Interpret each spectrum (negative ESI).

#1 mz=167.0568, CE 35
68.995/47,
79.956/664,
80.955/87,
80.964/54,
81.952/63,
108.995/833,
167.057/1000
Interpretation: Reads as inorganic or metal-containing ion. Confidence 0.80. The spectrum may be mixed. Observed at 5.2 min.

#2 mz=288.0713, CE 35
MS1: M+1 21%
133.038/140 <C7H5N2O- (C3H6N3NaO3 lost)>,
134.046/1000 <C5H4N5- (C5H7NaO4 lost)>,
156.028/224 <C6H6NO4- (C4H5N4Na lost)>,
174.039/340 <C7H7N2NaO2-•>,
218.029/219
Interpretation: [M+Na-2H]- of C10H13N5O4; probably Adenosine, Nc1ncnc2c1ncn2C1OC(CO)C(O)C1O or a near isomer. Another ion of the same compound would help confirm this. Confidence 0.74. Observed at 5.2 min.

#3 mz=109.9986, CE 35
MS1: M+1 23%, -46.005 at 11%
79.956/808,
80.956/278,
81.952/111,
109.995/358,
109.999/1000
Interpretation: Reads as inorganic or metal-containing ion. Confidence 0.80. Observed at 5.2 min.

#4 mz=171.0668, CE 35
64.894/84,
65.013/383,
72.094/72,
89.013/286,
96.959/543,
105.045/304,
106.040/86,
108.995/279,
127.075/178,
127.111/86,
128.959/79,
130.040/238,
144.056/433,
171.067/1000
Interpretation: Precursor loses CO2 to 127.075. By mass alone: 127.075 C7H11O2-. Observed at 5.3 min.

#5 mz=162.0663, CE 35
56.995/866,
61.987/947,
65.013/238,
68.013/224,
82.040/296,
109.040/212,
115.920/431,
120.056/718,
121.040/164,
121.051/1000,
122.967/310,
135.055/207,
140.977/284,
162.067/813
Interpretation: Precursor loses C2H2O to 120.056. By mass alone: 121.051 C5H5N4-, 120.056 C6H6N3-, 109.040 C5H5N2O-, 82.040 C3H4N3-, 68.013 C3H2NO-. Observed at 5.3 min.

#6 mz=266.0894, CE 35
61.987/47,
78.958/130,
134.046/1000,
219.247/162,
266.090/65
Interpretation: Precursor loses C5H8O4 to 134.046. Observed at 5.3 min.

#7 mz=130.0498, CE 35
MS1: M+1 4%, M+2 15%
74.024/1000 <C2H4NO2- (C3H4O lost)>,
86.060/76 <C4H8NO- (CO2 lost)>,
130.050/123 <precursor>
Interpretation: Ion C5H8NO3-, likely [M-H]- of C5H9NO3; structure open. Confidence 0.89. Observed at 5.3 min.
Possible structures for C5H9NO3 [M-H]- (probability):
  4-hydroxyproline, O=C(O)C1CC(O)CN1: 14%
  not listed: 86%

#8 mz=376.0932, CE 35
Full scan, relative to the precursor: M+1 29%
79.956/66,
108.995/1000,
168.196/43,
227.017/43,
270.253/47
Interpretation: Unknown. Observed at 5.3 min.

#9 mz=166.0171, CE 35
79.956/767,
80.964/82 <HO3S- (C4H7NO lost)>,
102.055/37 <C4H8NO2- (O2S lost)>,
106.980/135 <C2H3O3S- (C2H5NO lost)>,
124.006/52 <C2H6NO3S- taurine>,
166.017/1000 <precursor>
Interpretation: [M-H]- of C4H9NO4S, probably N-Acetyltaurine, CC(=O)NCCS(=O)(=O)O. Likely class: Organic sulfonic acids and derivatives. Confidence 0.74. The spectrum may be mixed. Observed at 5.3 min.
Possible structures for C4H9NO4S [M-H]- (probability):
  N-Acetyltaurine, CC(=O)NCCS(=O)(=O)O: 74%
  not listed: 26%

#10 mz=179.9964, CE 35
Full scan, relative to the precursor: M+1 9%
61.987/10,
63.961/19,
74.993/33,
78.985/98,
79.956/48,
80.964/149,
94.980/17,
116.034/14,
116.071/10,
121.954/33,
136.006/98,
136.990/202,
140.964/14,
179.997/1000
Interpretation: Reads as inorganic or metal-containing ion. Confidence 0.80. Observed at 5.3 min.

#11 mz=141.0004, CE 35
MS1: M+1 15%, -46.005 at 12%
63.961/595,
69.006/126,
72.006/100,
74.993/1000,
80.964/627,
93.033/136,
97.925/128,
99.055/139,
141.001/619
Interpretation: By mass alone: 93.033 C6H5O-. Observed at 5.3 min.

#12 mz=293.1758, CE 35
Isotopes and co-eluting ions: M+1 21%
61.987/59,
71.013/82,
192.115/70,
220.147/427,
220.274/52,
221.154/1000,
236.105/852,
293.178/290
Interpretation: Composition C17H25O4-; not identified further. A better scan would help confirm this. Observed at 5.4 min.

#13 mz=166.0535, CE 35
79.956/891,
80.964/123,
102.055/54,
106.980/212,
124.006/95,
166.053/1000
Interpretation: Reads as inorganic or metal-containing ion. A better scan would help confirm this. Confidence 0.78. The spectrum may be mixed. Observed at 5.4 min.

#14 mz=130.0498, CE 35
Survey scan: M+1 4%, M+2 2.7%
74.024/1000 <C2H4NO2- (C3H4O lost)>,
86.060/73 <C4H8NO- (CO2 lost)>,
130.050/118 <precursor>
Interpretation: Ion C5H8NO3-, likely [M-H]- of C5H9NO3; structure open. Confidence 0.89. Observed at 5.5 min.
Possible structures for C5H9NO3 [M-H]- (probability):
  4-hydroxyproline, O=C(O)C1CC(O)CN1: 14%
  not listed: 86%

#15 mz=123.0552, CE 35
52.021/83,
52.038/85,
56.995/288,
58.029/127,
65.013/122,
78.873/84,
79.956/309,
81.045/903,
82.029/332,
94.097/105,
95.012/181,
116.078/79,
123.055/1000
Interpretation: Precursor loses C2H2O to 81.045. By mass alone: 82.029 C4H4NO-, 81.045 C4H5N2-. The spectrum may be mixed. Observed at 5.5 min.

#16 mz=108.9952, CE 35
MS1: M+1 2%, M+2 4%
67.029/85,
79.956/827,
80.964/34 <HO3S- (C2H4 lost)>,
108.995/1000 <precursor>
Interpretation: Ion C2H5O3S-, likely [M-H]- of C2H6O3S; structure open. Confidence 0.89. Observed at 5.5 min.
Possible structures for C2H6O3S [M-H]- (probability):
  Ethanesulfonic acid, CCS(=O)(=O)O: 14%
  CC=S(=O)(O)O: 14%
  not listed: 72%

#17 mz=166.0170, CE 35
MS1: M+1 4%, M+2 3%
79.956/461,
80.964/66 <HO3S- (C4H7NO lost)>,
100.039/22 <C4H6NO2- (H2O2S lost)>,
102.055/40 <C4H8NO2- (O2S lost)>,
106.980/135 <C2H3O3S- (C2H5NO lost)>,
124.006/57 <C2H6NO3S- taurine>,
166.017/1000 <precursor>
Interpretation: [M-H]- of C4H9NO4S, probably N-Acetyltaurine, CC(=O)NCCS(=O)(=O)O. Likely class: Organic sulfonic acids and derivatives. Confidence 0.74. Observed at 5.5 min.
Possible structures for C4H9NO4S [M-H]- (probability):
  N-Acetyltaurine, CC(=O)NCCS(=O)(=O)O: 74%
  not listed: 26%

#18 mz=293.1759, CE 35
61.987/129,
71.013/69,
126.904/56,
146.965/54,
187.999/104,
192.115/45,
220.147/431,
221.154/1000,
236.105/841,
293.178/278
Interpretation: Composition C17H25O4-; not identified further. A better scan would help confirm this. Observed at 5.6 min.

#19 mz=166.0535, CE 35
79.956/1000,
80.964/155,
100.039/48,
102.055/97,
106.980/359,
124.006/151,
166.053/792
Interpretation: Reads as inorganic or metal-containing ion. A better scan would help confirm this. Confidence 0.78. The spectrum may be mixed. Observed at 5.6 min.

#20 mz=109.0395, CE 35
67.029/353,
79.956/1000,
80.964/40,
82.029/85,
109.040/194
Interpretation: Precursor loses C2H2O to 67.029. By mass alone: 82.029 C4H4NO-, 67.029 C3H3N2-. The spectrum may be mixed. Observed at 5.7 min.

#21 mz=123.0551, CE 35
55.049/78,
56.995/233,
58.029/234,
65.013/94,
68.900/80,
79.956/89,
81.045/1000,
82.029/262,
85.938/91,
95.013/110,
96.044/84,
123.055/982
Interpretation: Precursor loses C2H2O to 81.045. By mass alone: 96.044 C5H6NO-, 82.029 C4H4NO-, 81.045 C4H5N2-. Observed at 5.7 min.

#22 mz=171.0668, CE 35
65.013/384 <C3HN2- (C6H6N2 lost)>,
74.905/40,
81.045/84,
89.013/216,
96.959/190,
105.045/212 <C6H5N2- (C3H2N2 lost)>,
106.040/66 <C5H4N3- (C4H3N lost)>,
127.076/79,
127.112/59,
129.045/60 <C8H5N2- (CH2N2 lost)>,
130.040/147 <C7H4N3- (C2H3N lost)>,
144.020/48,
144.056/400 <C8H6N3- (HCN lost)>,
171.067/1000 <precursor>
Interpretation: Best ion formula, uncertain: C9H7N4-. The call may need more than this one scan. Confidence 0.56. Observed at 5.7 min.
Possible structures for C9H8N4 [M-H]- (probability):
  2-(2-phenylhydrazinyl)propanedinitrile, N#CC(C#N)NNc1ccccc1: 11%
  CC(CC(C#N)C#N)C(C#N)C#N (in silico): 4%
  2-ethylpropane-1,1,3,3-tetracarbonitrile, CCC(C(C#N)C#N)C(C#N)C#N: 3%
  not listed: 82%

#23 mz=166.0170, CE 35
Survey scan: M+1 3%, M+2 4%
79.956/374,
80.964/63 <HO3S- (C4H7NO lost)>,
100.039/22 <C4H6NO2- (H2O2S lost)>,
102.055/39 <C4H8NO2- (O2S lost)>,
106.980/133 <C2H3O3S- (C2H5NO lost)>,
124.006/57 <C2H6NO3S- taurine>,
166.017/1000 <precursor>
Interpretation: [M-H]- of C4H9NO4S, probably N-Acetyltaurine, CC(=O)NCCS(=O)(=O)O. Likely class: Organic sulfonic acids and derivatives. Confidence 0.75. Observed at 5.7 min.
Possible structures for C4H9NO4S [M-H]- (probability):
  N-Acetyltaurine, CC(=O)NCCS(=O)(=O)O: 75%
  not listed: 25%

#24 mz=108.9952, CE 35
58.029/47,
67.029/537,
68.013/47,
79.956/841,
80.964/37 <HO3S- (C2H4 lost)>,
82.029/122,
108.995/1000 <precursor>
Interpretation: Ion C2H5O3S-, likely [M-H]- of C2H6O3S; structure open. Confidence 0.89. The spectrum may be mixed. Observed at 5.7 min.
Possible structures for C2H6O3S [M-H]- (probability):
  Ethanesulfonic acid, CCS(=O)(=O)O: 14%
  CC=S(=O)(O)O: 14%
  not listed: 72%

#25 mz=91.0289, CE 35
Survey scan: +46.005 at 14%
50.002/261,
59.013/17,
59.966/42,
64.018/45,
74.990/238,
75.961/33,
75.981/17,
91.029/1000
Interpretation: Precursor loses HCN to 64.018. By mass alone: 64.018 C4H2N-. Observed at 5.7 min.

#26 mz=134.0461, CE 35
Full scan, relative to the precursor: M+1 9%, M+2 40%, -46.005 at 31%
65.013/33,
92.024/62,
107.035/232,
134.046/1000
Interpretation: Precursor loses HCN to 107.035. By mass alone: 107.035 C4H3N4-, 92.024 C4H2N3-. Observed at 5.8 min.

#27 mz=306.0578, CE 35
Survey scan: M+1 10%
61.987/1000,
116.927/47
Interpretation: Tentative formulas, best first: C9H12N3O9-, score 0.72. Observed at 5.8 min.

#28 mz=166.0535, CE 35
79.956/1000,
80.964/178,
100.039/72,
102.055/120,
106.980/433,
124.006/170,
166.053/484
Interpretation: Reads as inorganic or metal-containing ion. A better scan would help confirm this. Confidence 0.78. The spectrum may be mixed. Observed at 5.8 min.

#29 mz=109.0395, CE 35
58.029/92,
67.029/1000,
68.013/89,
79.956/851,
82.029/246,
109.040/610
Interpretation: Precursor loses HCN to 82.029, C2H2O to 67.029. By mass alone: 82.029 C4H4NO-, 68.013 C3H2NO-, 67.029 C3H3N2-. Observed at 5.8 min.

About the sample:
Mass spectrometer: Q Exactive
Sample: material: standard mix of compounds in water; method: HILIC negative mode DDA; run type: standard; sample source: Standards; chromatography: HILIC; SeQuant ZIC- pHILIC (150 x 2.1mm,5um)
Title: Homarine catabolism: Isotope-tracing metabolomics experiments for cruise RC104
